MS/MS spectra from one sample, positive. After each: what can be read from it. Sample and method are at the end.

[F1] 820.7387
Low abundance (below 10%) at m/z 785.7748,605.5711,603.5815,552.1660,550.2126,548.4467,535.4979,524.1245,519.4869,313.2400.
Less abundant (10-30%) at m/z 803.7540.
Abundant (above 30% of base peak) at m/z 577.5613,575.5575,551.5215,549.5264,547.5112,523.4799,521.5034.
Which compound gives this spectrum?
Best ion formula, uncertain: C51H98NO6+. Observed at 4009 s.

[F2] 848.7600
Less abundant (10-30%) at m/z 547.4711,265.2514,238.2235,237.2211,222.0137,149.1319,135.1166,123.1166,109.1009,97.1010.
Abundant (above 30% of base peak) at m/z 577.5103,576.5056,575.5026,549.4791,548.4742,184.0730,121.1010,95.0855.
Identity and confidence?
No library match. No formula scored well. Small ions: 149.1319 C11H17+, 135.1166 C10H15+, 123.1166 C9H15+, 121.1010 C9H13+, 109.1009 C8H13+, 97.1010 C7H13+, 95.0855 C7H11+. Observed at 3956 s.

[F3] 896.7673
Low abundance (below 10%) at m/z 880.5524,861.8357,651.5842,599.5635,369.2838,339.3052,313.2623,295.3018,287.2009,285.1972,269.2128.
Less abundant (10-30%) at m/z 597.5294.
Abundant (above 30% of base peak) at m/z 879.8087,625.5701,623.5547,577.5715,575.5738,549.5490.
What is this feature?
Best ion formula, uncertain: C57H102NO6+. Observed at 3969 s.

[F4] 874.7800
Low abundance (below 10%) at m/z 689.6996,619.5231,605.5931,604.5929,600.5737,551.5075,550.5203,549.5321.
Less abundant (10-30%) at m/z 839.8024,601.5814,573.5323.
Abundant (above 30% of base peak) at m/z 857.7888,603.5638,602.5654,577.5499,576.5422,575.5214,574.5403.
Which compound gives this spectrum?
Ion formula C55H104NO6+; adduct and structure open. This scan alone may not settle the call. Observed at 3979 s.

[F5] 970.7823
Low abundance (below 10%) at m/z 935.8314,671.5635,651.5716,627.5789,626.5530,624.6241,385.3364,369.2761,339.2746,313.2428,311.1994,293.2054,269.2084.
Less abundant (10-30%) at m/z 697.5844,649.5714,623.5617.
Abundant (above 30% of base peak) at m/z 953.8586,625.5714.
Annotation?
Best ion formula, uncertain: C63H104NO6+. Observed at 3904 s.

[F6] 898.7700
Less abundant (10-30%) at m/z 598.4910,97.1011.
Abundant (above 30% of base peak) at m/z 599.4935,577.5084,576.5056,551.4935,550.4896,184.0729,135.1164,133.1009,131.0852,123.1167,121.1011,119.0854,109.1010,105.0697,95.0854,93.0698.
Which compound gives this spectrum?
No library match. No formula scored well. Small ions: 135.1164 C10H15+, 131.0852 C10H11+, 121.1011 C9H13+, 119.0854 C9H11+, 109.1010 C8H13+, 105.0697 C8H9+, 95.0854 C7H11+, 93.0698 C7H9+. Observed at 3945 s.

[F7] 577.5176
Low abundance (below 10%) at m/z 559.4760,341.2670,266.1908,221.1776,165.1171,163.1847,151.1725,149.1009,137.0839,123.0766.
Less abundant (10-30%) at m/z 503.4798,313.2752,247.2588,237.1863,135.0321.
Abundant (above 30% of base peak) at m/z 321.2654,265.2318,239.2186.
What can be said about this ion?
Ion formula C37H69O4+; adduct and structure open. This scan alone may not settle the call. Much of the strong signal is not assigned to this ion. Observed at 3983 s.

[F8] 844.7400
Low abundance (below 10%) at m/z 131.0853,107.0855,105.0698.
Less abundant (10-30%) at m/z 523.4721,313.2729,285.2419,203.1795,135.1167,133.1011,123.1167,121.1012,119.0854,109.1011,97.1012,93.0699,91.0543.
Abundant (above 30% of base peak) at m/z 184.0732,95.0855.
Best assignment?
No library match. No formula scored well. Small ions: 133.1011 C10H13+, 123.1167 C9H15+, 121.1012 C9H13+, 119.0854 C9H11+, 109.1011 C8H13+, 97.1012 C7H13+, 95.0855 C7H11+, 91.0543 C7H7+. Observed at 3946 s.

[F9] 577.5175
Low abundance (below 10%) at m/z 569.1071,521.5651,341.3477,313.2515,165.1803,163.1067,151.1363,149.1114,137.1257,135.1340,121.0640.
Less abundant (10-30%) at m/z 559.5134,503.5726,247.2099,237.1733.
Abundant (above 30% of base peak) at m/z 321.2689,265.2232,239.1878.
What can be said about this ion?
Best ion formula, uncertain: C37H69O4+. This scan alone may not settle the call. Much of the strong signal is not assigned to this ion. Observed at 3920 s.

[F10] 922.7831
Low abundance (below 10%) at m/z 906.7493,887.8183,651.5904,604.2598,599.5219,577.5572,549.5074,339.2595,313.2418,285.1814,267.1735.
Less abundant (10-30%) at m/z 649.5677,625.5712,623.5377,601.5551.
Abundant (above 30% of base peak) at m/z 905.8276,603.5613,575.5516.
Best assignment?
Best ion formula, uncertain: C59H104NO6+. Observed at 3983 s.

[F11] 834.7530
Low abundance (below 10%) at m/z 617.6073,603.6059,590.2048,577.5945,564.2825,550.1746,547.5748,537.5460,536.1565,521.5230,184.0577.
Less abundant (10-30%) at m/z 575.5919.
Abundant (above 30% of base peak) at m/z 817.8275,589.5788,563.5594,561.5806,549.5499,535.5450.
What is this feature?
Ion formula C52H100NO6+; adduct and structure open. This scan alone may not settle the call. (p = 0.97). Observed at 4002 s.

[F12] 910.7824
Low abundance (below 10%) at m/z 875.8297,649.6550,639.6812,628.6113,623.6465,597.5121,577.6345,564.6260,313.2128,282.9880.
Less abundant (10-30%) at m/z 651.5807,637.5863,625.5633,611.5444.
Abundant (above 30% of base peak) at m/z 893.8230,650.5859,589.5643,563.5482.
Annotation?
Best ion formula, uncertain: C58H104NO6+. This scan alone may not settle the call. Observed at 3994 s.

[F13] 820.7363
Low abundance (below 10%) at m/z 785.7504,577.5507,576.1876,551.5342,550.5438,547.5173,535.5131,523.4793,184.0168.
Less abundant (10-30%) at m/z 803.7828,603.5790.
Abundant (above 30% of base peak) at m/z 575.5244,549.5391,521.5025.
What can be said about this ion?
Ion formula C51H98NO6+; adduct and structure open. This scan alone may not settle the call. Observed at 3945 s.

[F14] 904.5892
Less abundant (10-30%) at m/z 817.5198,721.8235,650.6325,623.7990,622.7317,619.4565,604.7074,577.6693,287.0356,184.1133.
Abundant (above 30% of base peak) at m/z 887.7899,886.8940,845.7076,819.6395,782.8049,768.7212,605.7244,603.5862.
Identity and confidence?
Best ion formula, uncertain: C47H87NO13P+. Much of the strong signal is not assigned to this ion. Observed at 3896 s.

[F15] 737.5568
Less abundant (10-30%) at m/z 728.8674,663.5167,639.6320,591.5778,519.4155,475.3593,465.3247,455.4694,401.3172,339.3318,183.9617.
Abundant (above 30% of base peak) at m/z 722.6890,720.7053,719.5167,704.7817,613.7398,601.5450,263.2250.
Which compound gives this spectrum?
Best ion formula, uncertain: C42H78N2O6P+. This scan alone may not settle the call. Observed at 3962 s.

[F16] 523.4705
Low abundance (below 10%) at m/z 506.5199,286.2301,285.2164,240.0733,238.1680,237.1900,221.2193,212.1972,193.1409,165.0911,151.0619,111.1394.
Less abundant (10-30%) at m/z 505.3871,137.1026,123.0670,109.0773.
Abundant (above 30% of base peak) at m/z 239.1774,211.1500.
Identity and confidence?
Ion formula C33H63O4+; adduct and structure open. This scan alone may not settle the call. Observed at 3978 s.

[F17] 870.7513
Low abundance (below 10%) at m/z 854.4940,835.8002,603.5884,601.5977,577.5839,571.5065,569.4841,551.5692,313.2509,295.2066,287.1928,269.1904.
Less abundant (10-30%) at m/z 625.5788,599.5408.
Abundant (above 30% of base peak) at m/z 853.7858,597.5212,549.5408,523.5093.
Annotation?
Best ion formula, uncertain: C55H100NO6+. Likely class: Glycerolipids. (p = 0.86). Observed at 3971 s.

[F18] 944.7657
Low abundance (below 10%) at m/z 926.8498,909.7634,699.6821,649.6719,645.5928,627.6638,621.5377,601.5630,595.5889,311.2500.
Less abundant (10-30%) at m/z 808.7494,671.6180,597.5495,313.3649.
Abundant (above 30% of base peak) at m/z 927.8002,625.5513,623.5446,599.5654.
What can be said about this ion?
Best ion formula, uncertain: C61H102NO6+. (p = 0.56). Observed at 3892 s.

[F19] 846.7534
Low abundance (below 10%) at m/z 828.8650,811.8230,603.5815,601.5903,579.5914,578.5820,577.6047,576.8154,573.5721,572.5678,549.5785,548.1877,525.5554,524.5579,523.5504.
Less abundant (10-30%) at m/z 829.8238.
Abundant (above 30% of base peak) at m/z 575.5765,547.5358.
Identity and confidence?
Best ion formula, uncertain: C53H100NO6+. Observed at 3953 s.

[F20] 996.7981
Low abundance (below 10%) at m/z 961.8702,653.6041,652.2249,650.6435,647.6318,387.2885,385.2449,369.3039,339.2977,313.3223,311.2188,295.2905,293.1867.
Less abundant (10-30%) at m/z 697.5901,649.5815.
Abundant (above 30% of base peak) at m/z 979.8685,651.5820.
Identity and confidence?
Best ion formula, uncertain: C65H106NO6+. This scan alone may not settle the call. (p = 0.77). Observed at 3907 s.

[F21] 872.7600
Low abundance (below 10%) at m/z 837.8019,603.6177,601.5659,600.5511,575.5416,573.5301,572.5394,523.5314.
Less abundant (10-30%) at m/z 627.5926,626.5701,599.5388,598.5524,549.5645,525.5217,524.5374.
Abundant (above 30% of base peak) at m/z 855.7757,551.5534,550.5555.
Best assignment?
Best ion formula, uncertain: C55H100NO6+. What was isolated is the M+2 isotope of that ion. (p = 0.58). Observed at 3951 s.

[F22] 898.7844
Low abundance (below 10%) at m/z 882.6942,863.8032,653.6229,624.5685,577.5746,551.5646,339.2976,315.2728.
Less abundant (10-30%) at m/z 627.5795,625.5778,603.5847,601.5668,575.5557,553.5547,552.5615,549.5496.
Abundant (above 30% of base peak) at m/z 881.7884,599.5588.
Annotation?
Best ion formula, uncertain: C57H104NO6+. (p = 0.85). Observed at 4008 s.

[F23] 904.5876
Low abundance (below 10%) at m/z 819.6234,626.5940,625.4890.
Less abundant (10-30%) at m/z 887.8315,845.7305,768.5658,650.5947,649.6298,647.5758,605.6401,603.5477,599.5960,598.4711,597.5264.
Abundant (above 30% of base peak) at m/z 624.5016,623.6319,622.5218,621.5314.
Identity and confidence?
Best ion formula, uncertain: C47H87NO13P+. This scan alone may not settle the call. (p = 0.70). Observed at 3987 s.

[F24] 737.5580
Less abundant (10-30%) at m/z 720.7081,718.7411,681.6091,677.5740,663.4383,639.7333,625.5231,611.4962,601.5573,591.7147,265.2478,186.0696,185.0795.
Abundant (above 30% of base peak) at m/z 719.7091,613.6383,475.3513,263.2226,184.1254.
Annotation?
Best ion formula, uncertain: C42H78N2O6P+. This scan alone may not settle the call. Observed at 3895 s.

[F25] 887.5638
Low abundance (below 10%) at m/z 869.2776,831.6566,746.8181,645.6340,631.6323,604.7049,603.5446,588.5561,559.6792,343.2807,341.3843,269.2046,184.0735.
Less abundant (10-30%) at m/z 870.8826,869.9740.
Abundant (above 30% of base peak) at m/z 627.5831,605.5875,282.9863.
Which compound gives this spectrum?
Ion C45H85NaO13P+, likely [M+Na]+ of C45H85O13P; structure open. This scan alone may not settle the call. (p = 0.93). Observed at 3958 s.

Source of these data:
Species: Homo sapiens
Mass spectrometer: LTQ Orbitrap Velos
Preparation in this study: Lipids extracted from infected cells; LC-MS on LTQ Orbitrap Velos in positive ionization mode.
This injection: material: cells; method: lipidomics, positive ionization, LTQ Orbitrap Velos; time: 12 h post-infection; strain: 2B4; treatment: icSARS-CoV delta ORF6 mutant infection; dose: MOI 5
Dataset: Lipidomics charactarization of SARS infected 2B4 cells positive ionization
